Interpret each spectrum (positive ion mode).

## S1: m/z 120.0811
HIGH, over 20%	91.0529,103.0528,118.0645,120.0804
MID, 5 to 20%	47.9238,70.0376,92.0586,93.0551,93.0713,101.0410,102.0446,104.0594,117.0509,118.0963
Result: The ion is C8H10N+. A better scan would help confirm this. Confidence 0.98. Retention 0.5 min.
Fragment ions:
  120.0804: precursor
  103.0528: C8H7+ (NH3 lost)
  91.0529: C7H7+ (CH3N lost)

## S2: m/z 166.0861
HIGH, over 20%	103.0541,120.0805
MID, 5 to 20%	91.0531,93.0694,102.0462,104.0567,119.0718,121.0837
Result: Tentatively Phenylalanine, NC(Cc1ccccc1)C(=O)O (C9H11NO2, [M+H]+). Confidence 0.67. Retention 0.6 min.
Candidates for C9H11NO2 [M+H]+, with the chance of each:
  Phenylalanine, NC(Cc1ccccc1)C(=O)O, p=0.67
  none of these, p=0.33
Fragment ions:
  120.0805: C8H10N+ (CH2O2 lost)
  103.0541: C8H7+ (CH5NO2 lost)
  93.0694: C7H9+ (C2H3NO2 lost)
  91.0531: C7H7+ (C2H5NO2 lost)

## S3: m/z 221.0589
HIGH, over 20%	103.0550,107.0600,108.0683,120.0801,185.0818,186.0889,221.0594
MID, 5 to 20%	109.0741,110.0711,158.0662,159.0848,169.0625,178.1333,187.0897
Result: C10H10ClN4+; most likely C10H9ClN4 as [M+H]+. No structure assigned. Confidence 0.70. Retention 0.7 min.
Candidates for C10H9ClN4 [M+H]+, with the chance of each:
  4-N-(6-chloropyridazin-3-yl)benzene-1,4-diamine, Nc1ccc(Nc2ccc(Cl)nn2)cc1, p=0.11
  Nc1ccc(Nc2nccc(Cl)n2)cc1 (in silico), p=0.05
  none of these, p=0.84
Fragment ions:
  221.0594: precursor
  186.0889: C10H10N4+•
  185.0818: C10H9N4+ (HCl lost)
  169.0625: C10H7N3+•
  120.0801: C8H10N+
  108.0683: C6H8N2+•
  107.0600: C6H7N2+
  103.0550: C8H7+

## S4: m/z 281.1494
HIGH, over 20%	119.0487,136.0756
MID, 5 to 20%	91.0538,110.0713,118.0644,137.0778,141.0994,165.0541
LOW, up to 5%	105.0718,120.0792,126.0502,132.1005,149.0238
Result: [M+H]+ of C14H20N2O4; a weak lead is Tyrosyl-Valine, CC(C)C(NC(=O)C(N)Cc1ccc(O)cc1)C(=O)O or something close to it. Likely class: Carboxylic acids and derivatives. Confidence 0.51. Retention 0.7 min.
Candidates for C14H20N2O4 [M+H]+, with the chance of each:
  Tyrosyl-Valine, CC(C)C(NC(=O)C(N)Cc1ccc(O)cc1)C(=O)O, p=0.51
  Val-Tyr, CC(C)C(N)C(=O)NC(Cc1ccc(O)cc1)C(=O)O, p=0.04
  none of these, p=0.45
Fragment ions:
  165.0541: C9H9O3+
  149.0238: C8H5O3+
  136.0756: C8H10NO+
  132.1005: C6H14NO2+
  120.0792: C8H10N+
  119.0487: C8H7O+
  118.0644: C8H8N+
  91.0538: C7H7+

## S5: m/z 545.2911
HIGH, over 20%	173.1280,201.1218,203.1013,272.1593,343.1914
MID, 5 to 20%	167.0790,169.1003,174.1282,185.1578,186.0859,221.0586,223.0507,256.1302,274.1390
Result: C23H41N6O9+; most likely C23H40N6O9 as [M+H]+. No structure assigned. Likely class: Polypeptides. A better scan would help confirm this. Confidence 0.78. Retention 0.8 min.
Candidates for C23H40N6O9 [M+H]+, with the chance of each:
  CC(NC(=O)C(NC(=O)C(N)C(C)O)C(C)C)C(=O)NC(C)C(=O)N1CCCC1C(=O)NC(CO)C(=O)O, p=0.33
  none of these, p=0.67
Fragment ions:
  274.1390: C11H20N3O5+
  272.1593: C12H22N3O4+
  223.0507: C13H7N2O2+
  221.0586: C15H9O2+
  203.1013: C8H15N2O4+
  201.1218: C9H17N2O3+
  186.0859: C7H12N3O3+
  174.1282: C12H16N+
  173.1280: C8H17N2O2+
  169.1003: C13H13+

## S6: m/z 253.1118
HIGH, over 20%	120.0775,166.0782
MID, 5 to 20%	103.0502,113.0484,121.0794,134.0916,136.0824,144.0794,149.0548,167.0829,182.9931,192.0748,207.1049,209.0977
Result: Losses from the precursor: CH2O2 to 207.1049. Retention 0.8 min.

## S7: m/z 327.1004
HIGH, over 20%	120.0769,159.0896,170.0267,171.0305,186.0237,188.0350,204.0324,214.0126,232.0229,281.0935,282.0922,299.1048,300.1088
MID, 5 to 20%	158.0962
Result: Losses from the precursor: CO to 299.1048, CH2O2 to 281.0935. Fragments with one fitting formula: 158.0962 C11H12N+. Retention 1.1 min.

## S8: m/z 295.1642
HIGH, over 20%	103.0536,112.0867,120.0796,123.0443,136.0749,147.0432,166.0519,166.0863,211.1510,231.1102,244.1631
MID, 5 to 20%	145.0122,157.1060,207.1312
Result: C15H23N2O4+; most likely C15H22N2O4 as [M+H]+. No structure assigned. Retention 1.2 min.

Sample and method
Organism or sample type: Homo sapiens
Mass spectrometer: maXis
Preparation in this study: C18 reversed-phase LC-MS/MS, positive polarity, maXis instrument.
Material: stool
Clinical group: inflammatory bowel disease
Method: C18 LC-MS/MS, positive mode, maXis
Title: IBD Biobank Stool Samples - C18-LC-MS/MS Positive Polarity
Repository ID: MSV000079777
